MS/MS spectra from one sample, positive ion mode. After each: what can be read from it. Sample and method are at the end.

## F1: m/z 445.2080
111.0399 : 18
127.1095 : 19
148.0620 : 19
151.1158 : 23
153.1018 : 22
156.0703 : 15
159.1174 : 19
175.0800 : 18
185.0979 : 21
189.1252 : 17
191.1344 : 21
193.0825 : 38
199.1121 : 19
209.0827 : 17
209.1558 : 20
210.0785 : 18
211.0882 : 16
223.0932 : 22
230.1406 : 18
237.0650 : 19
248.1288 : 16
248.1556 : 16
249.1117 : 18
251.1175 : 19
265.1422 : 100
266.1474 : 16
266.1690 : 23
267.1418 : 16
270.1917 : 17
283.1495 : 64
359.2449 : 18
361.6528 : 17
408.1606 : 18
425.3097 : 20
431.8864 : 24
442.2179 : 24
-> The ion is C21H33O10+. A better scan would help confirm this. Much of the strong signal is not assigned to this ion. RT 154 s.

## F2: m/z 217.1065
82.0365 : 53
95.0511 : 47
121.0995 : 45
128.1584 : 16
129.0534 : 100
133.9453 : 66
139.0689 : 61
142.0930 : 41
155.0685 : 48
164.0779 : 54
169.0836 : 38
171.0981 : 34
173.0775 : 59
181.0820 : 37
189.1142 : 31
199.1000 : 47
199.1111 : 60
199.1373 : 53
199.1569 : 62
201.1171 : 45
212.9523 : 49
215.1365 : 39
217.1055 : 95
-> Tentative composition C10H17O5+. A better scan would help confirm this. Much of the strong signal is not assigned to this ion. RT 159 s.

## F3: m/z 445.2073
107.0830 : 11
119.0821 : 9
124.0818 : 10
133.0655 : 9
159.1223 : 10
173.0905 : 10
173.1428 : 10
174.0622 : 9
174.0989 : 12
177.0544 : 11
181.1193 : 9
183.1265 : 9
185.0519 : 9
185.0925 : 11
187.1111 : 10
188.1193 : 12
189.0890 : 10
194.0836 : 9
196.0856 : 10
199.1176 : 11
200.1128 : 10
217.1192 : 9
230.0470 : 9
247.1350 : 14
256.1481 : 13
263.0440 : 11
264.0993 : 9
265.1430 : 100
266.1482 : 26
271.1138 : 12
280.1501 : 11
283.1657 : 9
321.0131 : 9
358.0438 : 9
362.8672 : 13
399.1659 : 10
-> C21H33O10+; most likely C21H32O10 as [M+H]+. No structure assigned. RT 155 s.

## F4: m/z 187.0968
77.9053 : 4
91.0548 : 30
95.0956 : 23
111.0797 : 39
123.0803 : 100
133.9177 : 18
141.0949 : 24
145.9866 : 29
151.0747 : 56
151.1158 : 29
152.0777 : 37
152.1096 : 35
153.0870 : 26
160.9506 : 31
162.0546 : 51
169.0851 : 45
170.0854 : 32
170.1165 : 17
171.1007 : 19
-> Tentative composition C9H15O4+. Much of the strong signal is not assigned to this ion. RT 152 s.

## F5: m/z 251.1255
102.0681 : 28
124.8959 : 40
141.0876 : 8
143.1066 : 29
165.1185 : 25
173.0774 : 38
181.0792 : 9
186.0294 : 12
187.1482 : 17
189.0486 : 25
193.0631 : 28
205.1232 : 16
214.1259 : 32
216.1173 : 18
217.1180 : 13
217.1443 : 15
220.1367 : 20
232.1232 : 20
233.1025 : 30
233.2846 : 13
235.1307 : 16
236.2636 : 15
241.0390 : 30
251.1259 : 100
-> Tentative composition C12H20NaO4+. A better scan would help confirm this. Much of the strong signal is not assigned to this ion. RT 148 s.

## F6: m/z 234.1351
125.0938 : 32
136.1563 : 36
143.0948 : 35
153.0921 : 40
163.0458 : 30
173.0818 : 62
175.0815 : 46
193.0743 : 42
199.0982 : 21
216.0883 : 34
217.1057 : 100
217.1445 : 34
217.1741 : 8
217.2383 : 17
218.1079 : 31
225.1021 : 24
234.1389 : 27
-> Tentative composition C10H20NO5+. A better scan would help confirm this. RT 161 s.

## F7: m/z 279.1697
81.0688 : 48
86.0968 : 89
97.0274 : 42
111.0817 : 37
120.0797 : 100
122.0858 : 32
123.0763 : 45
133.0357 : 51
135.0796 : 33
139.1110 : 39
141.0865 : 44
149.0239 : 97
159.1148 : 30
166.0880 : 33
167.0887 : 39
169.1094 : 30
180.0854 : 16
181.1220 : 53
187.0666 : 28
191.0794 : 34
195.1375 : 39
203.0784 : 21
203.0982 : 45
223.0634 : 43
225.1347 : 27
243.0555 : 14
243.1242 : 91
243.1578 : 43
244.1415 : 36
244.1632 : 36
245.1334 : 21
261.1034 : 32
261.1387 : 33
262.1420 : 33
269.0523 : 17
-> Losses from the precursor: NH3 to 262.1420. Fragments with one fitting formula: 86.0968 C5H12N+. RT 152 s.

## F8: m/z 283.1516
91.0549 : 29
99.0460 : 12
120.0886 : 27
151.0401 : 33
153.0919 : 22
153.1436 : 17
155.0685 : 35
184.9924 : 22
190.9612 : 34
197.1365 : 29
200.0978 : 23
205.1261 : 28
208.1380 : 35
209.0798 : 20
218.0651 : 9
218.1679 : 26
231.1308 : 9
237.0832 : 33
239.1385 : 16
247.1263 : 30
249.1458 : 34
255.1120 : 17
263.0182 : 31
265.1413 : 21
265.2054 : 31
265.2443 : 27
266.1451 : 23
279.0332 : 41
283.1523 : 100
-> Losses from the precursor: H2O to 265.1413. Fragments with one fitting formula: 91.0549 C7H7+. RT 148 s.

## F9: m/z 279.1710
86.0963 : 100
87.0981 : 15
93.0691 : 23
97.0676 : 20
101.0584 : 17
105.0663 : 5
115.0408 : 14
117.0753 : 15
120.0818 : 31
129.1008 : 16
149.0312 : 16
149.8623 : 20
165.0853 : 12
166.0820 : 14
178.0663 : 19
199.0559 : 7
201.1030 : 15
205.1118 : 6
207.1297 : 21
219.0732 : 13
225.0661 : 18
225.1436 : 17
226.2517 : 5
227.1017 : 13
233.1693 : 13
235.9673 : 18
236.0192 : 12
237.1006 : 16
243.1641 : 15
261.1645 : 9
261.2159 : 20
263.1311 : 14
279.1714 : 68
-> C15H23N2O3+; most likely C15H22N2O3 as [M+H]+. No structure assigned. RT 156 s.

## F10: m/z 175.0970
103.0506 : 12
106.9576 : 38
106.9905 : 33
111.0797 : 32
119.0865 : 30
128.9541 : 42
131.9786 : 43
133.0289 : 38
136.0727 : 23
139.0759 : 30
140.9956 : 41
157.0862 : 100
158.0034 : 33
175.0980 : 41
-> Tentative composition C8H15O4+. Much of the strong signal is not assigned to this ion. RT 162 s.

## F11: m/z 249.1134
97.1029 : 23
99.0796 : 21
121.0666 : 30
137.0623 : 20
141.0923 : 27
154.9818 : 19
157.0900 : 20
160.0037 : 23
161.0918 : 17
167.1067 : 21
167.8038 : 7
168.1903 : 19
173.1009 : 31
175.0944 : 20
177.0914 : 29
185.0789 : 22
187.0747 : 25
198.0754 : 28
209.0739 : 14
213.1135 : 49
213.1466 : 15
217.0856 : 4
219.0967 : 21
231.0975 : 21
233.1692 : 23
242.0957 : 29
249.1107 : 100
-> Tentative composition C14H17O4+. A better scan would help confirm this. Much of the strong signal is not assigned to this ion. RT 165 s.

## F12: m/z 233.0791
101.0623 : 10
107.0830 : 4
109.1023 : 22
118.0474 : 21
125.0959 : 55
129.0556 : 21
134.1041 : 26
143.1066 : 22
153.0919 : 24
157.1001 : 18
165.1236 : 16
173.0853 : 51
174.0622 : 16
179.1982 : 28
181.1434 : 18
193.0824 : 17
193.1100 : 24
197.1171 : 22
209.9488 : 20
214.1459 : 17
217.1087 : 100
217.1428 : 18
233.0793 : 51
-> Tentative composition C11H14NaO4+. This ion alone may not settle the call. Much of the strong signal is not assigned to this ion. RT 150 s.

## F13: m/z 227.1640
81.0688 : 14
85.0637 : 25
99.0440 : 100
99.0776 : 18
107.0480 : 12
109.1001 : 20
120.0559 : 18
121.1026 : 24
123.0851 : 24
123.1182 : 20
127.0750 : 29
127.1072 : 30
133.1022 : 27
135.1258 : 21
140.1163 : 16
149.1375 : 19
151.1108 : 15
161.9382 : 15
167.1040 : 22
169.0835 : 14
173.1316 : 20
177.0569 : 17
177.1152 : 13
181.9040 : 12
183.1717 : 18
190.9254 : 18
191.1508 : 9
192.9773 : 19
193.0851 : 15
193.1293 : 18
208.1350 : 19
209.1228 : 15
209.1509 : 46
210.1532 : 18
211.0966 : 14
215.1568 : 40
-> Tentative composition C13H23O3+. RT 163 s.

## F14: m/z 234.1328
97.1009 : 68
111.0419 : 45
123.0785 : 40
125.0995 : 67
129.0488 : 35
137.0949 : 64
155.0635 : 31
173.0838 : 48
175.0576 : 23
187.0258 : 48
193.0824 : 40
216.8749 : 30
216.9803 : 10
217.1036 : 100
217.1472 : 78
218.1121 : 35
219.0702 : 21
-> Tentative composition C10H20NO5+. A better scan would help confirm this. Much of the strong signal is not assigned to this ion. RT 155 s.

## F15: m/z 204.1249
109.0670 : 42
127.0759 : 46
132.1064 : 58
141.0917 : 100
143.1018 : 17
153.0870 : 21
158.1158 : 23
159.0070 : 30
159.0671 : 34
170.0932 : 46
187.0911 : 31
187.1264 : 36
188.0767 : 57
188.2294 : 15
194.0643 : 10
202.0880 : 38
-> Losses from the precursor: C2H7N to 159.0671. Fragments with one fitting formula: 127.0759 C7H11O2+. RT 156 s.

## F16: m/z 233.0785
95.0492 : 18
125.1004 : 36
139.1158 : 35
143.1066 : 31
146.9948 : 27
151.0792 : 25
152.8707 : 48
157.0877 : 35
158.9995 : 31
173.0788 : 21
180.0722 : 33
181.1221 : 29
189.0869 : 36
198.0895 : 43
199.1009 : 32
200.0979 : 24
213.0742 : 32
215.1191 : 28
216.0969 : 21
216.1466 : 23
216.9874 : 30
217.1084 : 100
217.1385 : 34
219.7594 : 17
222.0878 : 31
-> Tentative composition C11H14NaO4+. This ion alone may not settle the call. Much of the strong signal is not assigned to this ion. RT 147 s.

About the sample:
Sample origin: Homo sapiens
Mass spectrometer: maXis
Study design: Skin swabs from a single volunteer were collected at psoriasis lesions and at nearby healthy skin to compare skin metabolites. The design is a pilot observational comparison of lesional versus healthy skin, with blanks and empty swabs.
Extract: ethanol-water (1:1)
Material: skin swab
Method: C18 reverse phase, ESI positive, maXis
Clinical group: psoriasis
Data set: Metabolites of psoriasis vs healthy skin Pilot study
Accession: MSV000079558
